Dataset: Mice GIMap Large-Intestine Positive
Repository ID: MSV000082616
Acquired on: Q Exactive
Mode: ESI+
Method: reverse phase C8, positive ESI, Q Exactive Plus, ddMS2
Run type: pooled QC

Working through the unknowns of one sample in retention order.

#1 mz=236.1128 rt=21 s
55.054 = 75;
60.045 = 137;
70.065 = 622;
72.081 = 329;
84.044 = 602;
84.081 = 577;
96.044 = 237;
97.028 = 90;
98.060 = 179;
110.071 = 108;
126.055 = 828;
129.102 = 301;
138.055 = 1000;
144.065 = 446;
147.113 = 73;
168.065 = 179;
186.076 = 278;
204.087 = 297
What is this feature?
Likely Methyl 2-acetamido-2-deoxy-glucopyranoside, COC1OC(CO)C(O)C(O)C1NC(C)=O or a close isomer (C9H17NO6, [M+H]+). Likely class: Organooxygen compounds. (p = 0.81).
Ranked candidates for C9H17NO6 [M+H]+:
0.29 Methyl 2-acetamido-2-deoxy-glucopyranoside, COC1OC(CO)C(O)C(O)C1NC(C)=O
0.04 COC1OC(CO)C(O)C(NC(C)=O)C1O
0.03 COC1OC(C(O)CO)C(O)C1NC(C)=O
0.64 something else
Peaks:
204.087 C8H14NO5+ loss of CH4O
186.076 C8H12NO4+ loss of CH6O2
168.065 C8H10NO3+ loss of CH8O3
144.065 C6H10NO3+ loss of C3H8O3
138.055 C7H8NO2+ loss of C2H10O4
126.055 C6H8NO2+
98.060 C5H8NO+
97.028 C5H5O2+
96.044 C5H6NO+
84.081 C5H10N+
84.044 C4H6NO+
72.081 C4H10N+
70.065 C4H8N+
60.045 C2H6NO+
55.054 C4H7+

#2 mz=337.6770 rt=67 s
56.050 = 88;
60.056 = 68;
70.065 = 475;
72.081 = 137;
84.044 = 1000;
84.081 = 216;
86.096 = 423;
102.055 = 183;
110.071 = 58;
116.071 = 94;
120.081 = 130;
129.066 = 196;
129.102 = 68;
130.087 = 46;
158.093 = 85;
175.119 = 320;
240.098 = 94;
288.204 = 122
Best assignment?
Small ions: 129.102 C6H13N2O+, 129.066 C5H9N2O2+, 120.081 C8H10N+, 116.071 C5H10NO2+, 110.071 C5H8N3+, 102.055 C4H8NO2+, 86.096 C5H12N+, 84.081 C5H10N+, 84.044 C4H6NO+, 72.081 C4H10N+, 70.065 C4H8N+, 56.050 C3H6N+. No formula scored well. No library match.

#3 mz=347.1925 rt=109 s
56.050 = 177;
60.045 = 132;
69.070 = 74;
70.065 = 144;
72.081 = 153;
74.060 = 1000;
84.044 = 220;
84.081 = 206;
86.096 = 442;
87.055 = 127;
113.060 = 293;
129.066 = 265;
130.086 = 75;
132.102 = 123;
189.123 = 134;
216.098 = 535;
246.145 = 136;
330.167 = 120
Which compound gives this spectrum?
[M+H]+ of C14H26N4O6; a weak lead is Thr-Asn-Ile, CCC(C)C(NC(=O)C(CC(N)=O)NC(=O)C(N)C(C)O)C(=O)O or something close to it. (p = 0.51).
Ranked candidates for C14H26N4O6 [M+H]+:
0.39 Thr-Asn-Ile, CCC(C)C(NC(=O)C(CC(N)=O)NC(=O)C(N)C(C)O)C(=O)O
0.09 Thr-Asn-Leu, CC(C)CC(NC(=O)C(CC(N)=O)NC(=O)C(N)C(C)O)C(=O)O
0.52 something else
Peaks:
330.167 C14H24N3O6+ loss of NH3
246.145 C10H20N3O4+
216.098 C8H14N3O4+
189.123 C8H17N2O3+
132.102 C6H14NO2+
130.086 C6H12NO2+
129.066 C5H9N2O2+
113.060 C6H9O2+
87.055 C3H7N2O+
86.096 C5H12N+
84.081 C5H10N+
84.044 C4H6NO+
74.060 C3H8NO+
72.081 C4H10N+
70.065 C4H8N+
69.070 C5H9+
60.045 C2H6NO+
56.050 C3H6N+

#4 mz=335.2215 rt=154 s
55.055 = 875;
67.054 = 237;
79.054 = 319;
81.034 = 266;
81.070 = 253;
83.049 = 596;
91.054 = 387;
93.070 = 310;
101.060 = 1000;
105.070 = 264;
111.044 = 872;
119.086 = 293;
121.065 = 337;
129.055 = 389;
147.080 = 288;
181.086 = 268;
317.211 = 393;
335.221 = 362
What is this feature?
Losses from the precursor: H2O to 317.211. Small ions: 129.055 C6H9O3+, 121.065 C8H9O+, 119.086 C9H11+, 111.044 C6H7O2+, 105.070 C8H9+, 101.060 C5H9O2+, 93.070 C7H9+, 91.054 C7H7+, 83.049 C5H7O+, 81.070 C6H9+, 81.034 C5H5O+, 79.054 C6H7+, 67.054 C5H7+, 55.055 C4H7+. No formula scored well. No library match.

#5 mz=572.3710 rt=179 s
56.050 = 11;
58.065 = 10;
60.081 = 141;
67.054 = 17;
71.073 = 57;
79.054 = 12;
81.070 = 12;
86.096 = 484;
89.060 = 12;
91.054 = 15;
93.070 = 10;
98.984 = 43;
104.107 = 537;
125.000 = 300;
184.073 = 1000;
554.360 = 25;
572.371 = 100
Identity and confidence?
Ion formula probably C28H56NNaO7P+. Likely class: Glycerophospholipids. This ion alone may not settle the call. (p = 0.89).
Peaks:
572.371 precursor
104.107 C5H14NO+
86.096 C5H12N+
60.081 C3H10N+

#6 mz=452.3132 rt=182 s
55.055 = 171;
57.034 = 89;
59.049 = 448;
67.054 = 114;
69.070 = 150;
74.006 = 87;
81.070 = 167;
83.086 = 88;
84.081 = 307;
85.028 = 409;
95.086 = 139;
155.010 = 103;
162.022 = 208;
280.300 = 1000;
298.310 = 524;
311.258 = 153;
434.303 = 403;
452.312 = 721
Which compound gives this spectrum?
Tentatively the lipid LPE O-17:1 (C22H46NO6P, [M+H]+). (p = 0.56).
Peaks:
452.312 precursor
434.303 C22H45NO5P+ loss of H2O
311.258 C19H35O3+
298.310 C19H40NO+
280.300 C19H38N+
155.010 C3H8O5P+
95.086 C7H11+
85.028 C4H5O2+
84.081 C5H10N+
83.086 C6H11+
81.070 C6H9+
69.070 C5H9+
67.054 C5H7+
59.049 C3H7O+
57.034 C3H5O+
55.055 C4H7+

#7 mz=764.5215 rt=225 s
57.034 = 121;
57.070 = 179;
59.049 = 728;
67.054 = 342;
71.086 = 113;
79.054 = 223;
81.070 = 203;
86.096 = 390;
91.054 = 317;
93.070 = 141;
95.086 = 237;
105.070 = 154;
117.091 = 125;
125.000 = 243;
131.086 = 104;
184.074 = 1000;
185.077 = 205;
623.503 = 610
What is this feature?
Ion formula probably C43H75NO8P+. Likely class: Glycerophospholipids. (p = 0.76).
Peaks:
623.503 C41H67O4+
184.074 C5H15NO4P+
131.086 C10H11+
125.000 C2H6O4P+
117.091 C6H13O2+
105.070 C8H9+
95.086 C7H11+
93.070 C7H9+
91.054 C7H7+
86.096 C5H12N+
81.070 C6H9+
79.054 C6H7+
71.086 C5H11+
67.054 C5H7+
59.049 C3H7O+
57.070 C4H9+
57.034 C3H5O+

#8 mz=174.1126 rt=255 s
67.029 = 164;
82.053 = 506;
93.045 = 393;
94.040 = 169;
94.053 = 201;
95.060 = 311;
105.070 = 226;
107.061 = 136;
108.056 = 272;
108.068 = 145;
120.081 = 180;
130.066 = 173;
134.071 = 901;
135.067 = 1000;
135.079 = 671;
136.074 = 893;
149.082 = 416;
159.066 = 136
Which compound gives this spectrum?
Losses from the precursor: 3 H2O to 120.081. Small ions: 95.060 C5H7N2+. No formula scored well. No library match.

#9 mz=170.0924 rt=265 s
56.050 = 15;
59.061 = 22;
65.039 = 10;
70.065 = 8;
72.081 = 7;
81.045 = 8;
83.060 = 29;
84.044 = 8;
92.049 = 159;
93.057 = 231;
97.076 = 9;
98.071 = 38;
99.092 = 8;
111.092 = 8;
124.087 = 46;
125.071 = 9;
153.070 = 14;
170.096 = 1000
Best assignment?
Losses from the precursor: CH2O2 to 124.087. Formula candidates: C7H12N3O2+ 0.85. Top candidate: [M+H]+ of C7H11N3O2. Assuming C7H12N3O2+: peaks explained: 124.087 C6H10N3+, 98.071 C4H8N3+, 92.049 C6H6N+, 83.060 C4H7N2+, 65.039 C5H5+, 59.061 C2H7N2+, 56.050 C3H6N+. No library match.

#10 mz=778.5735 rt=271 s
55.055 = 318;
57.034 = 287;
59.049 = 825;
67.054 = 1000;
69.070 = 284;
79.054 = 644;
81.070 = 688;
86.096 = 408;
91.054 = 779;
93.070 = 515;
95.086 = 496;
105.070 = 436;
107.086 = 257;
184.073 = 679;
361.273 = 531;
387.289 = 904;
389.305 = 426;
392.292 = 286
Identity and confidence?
Ion formula C45H81NO7P+; adduct and structure open. Likely class: Glycerophospholipids. A better scan would help confirm this. (p = 0.92).
Peaks:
392.292 C20H43NO4P+
389.305 C25H41O3+
387.289 C25H39O3+
361.273 C23H37O3+
184.073 C5H15NO4P+
107.086 C8H11+
105.070 C8H9+
95.086 C7H11+
93.070 C7H9+
91.054 C7H7+
86.096 C5H12N+
81.070 C6H9+
79.054 C6H7+
69.070 C5H9+
67.054 C5H7+
59.049 C3H7O+
57.034 C3H5O+
55.055 C4H7+

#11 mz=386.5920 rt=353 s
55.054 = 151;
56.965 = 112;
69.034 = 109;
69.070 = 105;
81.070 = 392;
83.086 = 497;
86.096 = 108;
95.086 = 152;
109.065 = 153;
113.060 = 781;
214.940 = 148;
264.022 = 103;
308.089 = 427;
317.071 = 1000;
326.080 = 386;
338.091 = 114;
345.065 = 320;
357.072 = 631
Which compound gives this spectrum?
Small ions: 113.060 C6H9O2+, 109.065 C7H9O+, 95.086 C7H11+, 86.096 C5H12N+, 83.086 C6H11+, 81.070 C6H9+, 69.070 C5H9+, 69.034 C4H5O+, 55.054 C4H7+. No formula scored well. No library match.

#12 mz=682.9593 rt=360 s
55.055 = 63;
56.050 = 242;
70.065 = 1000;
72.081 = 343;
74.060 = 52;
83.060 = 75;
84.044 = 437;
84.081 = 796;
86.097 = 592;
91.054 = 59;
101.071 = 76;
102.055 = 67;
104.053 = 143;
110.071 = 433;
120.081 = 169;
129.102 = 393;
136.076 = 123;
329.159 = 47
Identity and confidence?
Small ions: 136.076 C8H10NO+, 129.102 C6H13N2O+, 120.081 C8H10N+, 110.071 C5H8N3+, 102.055 C4H8NO2+, 101.071 C4H9N2O+, 91.054 C7H7+, 86.097 C5H12N+, 84.081 C5H10N+, 84.044 C4H6NO+, 83.060 C4H7N2+, 74.060 C3H8NO+, 72.081 C4H10N+, 70.065 C4H8N+, 56.050 C3H6N+, 55.055 C4H7+. No formula scored well. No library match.

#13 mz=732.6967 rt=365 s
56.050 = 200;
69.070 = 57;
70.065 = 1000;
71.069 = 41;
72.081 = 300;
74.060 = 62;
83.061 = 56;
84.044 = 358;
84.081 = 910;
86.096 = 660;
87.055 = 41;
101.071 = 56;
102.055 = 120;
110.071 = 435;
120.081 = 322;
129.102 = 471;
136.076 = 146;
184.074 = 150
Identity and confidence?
Small ions: 136.076 C8H10NO+, 129.102 C6H13N2O+, 120.081 C8H10N+, 110.071 C5H8N3+, 102.055 C4H8NO2+, 101.071 C4H9N2O+, 86.096 C5H12N+, 84.081 C5H10N+, 84.044 C4H6NO+, 83.061 C4H7N2+, 74.060 C3H8NO+, 72.081 C4H10N+, 70.065 C4H8N+, 69.070 C5H9+, 56.050 C3H6N+. Formula candidates: C46H90N3O3+ 0.12. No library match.

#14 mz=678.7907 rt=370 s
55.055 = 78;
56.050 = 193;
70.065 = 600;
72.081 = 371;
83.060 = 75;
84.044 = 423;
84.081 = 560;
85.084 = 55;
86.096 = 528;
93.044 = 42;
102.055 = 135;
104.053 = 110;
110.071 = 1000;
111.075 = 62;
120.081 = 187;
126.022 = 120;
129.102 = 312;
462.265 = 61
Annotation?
Small ions: 129.102 C6H13N2O+, 120.081 C8H10N+, 110.071 C5H8N3+, 102.055 C4H8NO2+, 86.096 C5H12N+, 84.081 C5H10N+, 84.044 C4H6NO+, 83.060 C4H7N2+, 72.081 C4H10N+, 70.065 C4H8N+, 56.050 C3H6N+, 55.055 C4H7+. No formula scored well. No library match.
